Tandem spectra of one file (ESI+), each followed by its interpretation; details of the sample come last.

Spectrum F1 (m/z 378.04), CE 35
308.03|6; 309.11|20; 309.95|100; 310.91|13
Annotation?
Tentative composition C15H17Cl3N3O2+. What was isolated is the M+2 isotope of that ion. It comes off at 46.2 min.

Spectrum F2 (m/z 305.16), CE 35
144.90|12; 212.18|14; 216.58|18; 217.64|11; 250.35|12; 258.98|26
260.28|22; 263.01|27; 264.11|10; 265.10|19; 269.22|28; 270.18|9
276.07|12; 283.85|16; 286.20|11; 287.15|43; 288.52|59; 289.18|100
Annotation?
Tentative composition C12H26NaO7+. The call may need more than this one scan. The spectrum may be mixed. It comes off at 46.2 min.

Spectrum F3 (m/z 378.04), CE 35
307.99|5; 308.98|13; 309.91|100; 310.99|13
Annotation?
Tentative composition C15H17Cl3N3O2+. What was isolated is the M+2 isotope of that ion. It comes off at 46.3 min.

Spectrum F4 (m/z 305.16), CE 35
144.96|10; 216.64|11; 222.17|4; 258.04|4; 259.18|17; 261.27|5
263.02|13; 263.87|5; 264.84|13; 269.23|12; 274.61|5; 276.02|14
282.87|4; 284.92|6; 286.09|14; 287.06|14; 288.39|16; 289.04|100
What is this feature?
Tentative composition C12H26NaO7+. The call may need more than this one scan. It comes off at 46.3 min.

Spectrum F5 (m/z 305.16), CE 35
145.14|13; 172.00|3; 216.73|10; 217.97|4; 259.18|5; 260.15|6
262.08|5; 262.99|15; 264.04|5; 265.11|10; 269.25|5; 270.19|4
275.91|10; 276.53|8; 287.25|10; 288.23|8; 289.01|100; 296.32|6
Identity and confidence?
Tentative composition C12H26NaO7+. The call may need more than this one scan. It comes off at 46.4 min.

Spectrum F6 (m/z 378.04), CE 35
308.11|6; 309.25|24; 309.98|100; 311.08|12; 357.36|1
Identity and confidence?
Tentative composition C15H17Cl3N3O2+. What was isolated is the M+2 isotope of that ion. It comes off at 46.5 min.

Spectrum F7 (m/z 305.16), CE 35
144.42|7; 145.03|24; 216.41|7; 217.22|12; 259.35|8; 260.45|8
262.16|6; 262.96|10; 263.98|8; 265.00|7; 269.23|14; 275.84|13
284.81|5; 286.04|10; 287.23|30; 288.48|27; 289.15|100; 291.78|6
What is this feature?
Tentative composition C12H26NaO7+. The call may need more than this one scan. The spectrum may be mixed. It comes off at 46.5 min.

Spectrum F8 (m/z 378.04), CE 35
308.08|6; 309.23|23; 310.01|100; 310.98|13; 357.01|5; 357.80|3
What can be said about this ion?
Tentative composition C15H17Cl3N3O2+. What was isolated is the M+2 isotope of that ion. It comes off at 46.6 min.

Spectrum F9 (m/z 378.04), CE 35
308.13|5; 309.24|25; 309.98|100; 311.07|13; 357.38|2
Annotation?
Tentative composition C15H17Cl3N3O2+. What was isolated is the M+2 isotope of that ion. It comes off at 46.7 min.

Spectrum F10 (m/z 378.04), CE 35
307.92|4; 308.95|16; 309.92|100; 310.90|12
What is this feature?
Tentative composition C15H17Cl3N3O2+. What was isolated is the M+2 isotope of that ion. It comes off at 46.8 min.

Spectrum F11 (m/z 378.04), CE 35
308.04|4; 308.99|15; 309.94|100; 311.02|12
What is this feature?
Tentative composition C15H17Cl3N3O2+. What was isolated is the M+2 isotope of that ion. It comes off at 46.9 min.

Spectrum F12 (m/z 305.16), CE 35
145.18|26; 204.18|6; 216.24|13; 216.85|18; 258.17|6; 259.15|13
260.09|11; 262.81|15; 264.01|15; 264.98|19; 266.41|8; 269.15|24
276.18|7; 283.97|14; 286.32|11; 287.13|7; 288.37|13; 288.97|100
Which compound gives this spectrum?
Tentative composition C12H26NaO7+. The call may need more than this one scan. The spectrum may be mixed. It comes off at 46.9 min.

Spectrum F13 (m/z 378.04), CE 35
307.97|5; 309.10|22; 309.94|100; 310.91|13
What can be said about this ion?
Tentative composition C15H17Cl3N3O2+. What was isolated is the M+2 isotope of that ion. It comes off at 47.0 min.

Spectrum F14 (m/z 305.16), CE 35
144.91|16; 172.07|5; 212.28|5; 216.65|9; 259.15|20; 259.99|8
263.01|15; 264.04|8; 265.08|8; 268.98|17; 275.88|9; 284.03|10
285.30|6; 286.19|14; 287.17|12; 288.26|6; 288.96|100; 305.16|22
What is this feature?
Tentative composition C12H26NaO7+. The call may need more than this one scan. It comes off at 47.0 min.

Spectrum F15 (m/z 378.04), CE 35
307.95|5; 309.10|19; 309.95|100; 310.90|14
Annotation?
Tentative composition C15H17Cl3N3O2+. What was isolated is the M+2 isotope of that ion. It comes off at 47.0 min.

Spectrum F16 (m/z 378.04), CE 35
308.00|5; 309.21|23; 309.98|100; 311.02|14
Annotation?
[M+H]+ of C15H16Cl3N3O2, probably Prochloraz, CCCN(CCOc1c(Cl)cc(Cl)cc1Cl)C(=O)n1ccnc1. What was isolated is the M+2 isotope of that ion. (p = 0.88). It comes off at 47.1 min.

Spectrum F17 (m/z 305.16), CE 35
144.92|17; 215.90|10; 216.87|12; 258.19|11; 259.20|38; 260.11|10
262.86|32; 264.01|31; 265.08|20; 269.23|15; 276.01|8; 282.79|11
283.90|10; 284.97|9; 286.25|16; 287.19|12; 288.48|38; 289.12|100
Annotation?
Tentative composition C12H26NaO7+. The call may need more than this one scan. The spectrum may be mixed. It comes off at 47.2 min.

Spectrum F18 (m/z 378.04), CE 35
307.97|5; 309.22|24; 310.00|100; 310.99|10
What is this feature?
Tentative composition C15H17Cl3N3O2+. What was isolated is the M+2 isotope of that ion. It comes off at 47.2 min.

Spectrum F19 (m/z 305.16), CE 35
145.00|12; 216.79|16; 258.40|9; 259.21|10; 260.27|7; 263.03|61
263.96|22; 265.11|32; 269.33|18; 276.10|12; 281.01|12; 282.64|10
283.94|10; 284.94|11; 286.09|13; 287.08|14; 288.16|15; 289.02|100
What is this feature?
Tentative composition C12H26NaO7+. The call may need more than this one scan. It comes off at 47.3 min.

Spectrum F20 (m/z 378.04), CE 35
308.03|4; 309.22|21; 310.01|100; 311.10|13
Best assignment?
Tentative composition C15H17Cl3N3O2+. What was isolated is the M+2 isotope of that ion. It comes off at 47.3 min.

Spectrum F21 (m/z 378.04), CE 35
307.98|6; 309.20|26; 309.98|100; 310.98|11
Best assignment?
Tentative composition C15H17Cl3N3O2+. What was isolated is the M+2 isotope of that ion. It comes off at 47.4 min.

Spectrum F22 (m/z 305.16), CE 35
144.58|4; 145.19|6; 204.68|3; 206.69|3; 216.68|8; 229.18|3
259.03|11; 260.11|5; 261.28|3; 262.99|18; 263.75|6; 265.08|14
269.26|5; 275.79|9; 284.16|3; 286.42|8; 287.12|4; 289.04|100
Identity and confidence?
Tentative composition C12H26NaO7+. The call may need more than this one scan. The spectrum may be mixed. It comes off at 47.5 min.

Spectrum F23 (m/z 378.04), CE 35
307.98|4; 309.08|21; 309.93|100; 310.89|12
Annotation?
Tentative composition C15H17Cl3N3O2+. What was isolated is the M+2 isotope of that ion. It comes off at 47.5 min.

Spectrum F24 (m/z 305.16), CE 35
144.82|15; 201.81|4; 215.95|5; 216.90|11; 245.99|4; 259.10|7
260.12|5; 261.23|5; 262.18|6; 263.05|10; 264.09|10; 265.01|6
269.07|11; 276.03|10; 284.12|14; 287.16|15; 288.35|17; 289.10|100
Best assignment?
Tentative composition C12H26NaO7+. The call may need more than this one scan. The spectrum may be mixed. It comes off at 47.6 min.

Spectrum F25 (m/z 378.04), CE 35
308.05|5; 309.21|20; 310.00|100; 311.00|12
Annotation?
[M+H]+ of C15H16Cl3N3O2, probably Prochloraz, CCCN(CCOc1c(Cl)cc(Cl)cc1Cl)C(=O)n1ccnc1. What was isolated is the M+2 isotope of that ion. (p = 0.89). It comes off at 47.6 min.

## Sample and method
Species named by the depositors: Lotus japonicus
Acquired on: LTQ-FT (Thermo Fisher Scientific)
Run details: ecotype: MG-20; organism: Lotus japonicus; tissue: leaf
Title: Metabolic profiling of flavonoids in Lotus japonicus
Accession: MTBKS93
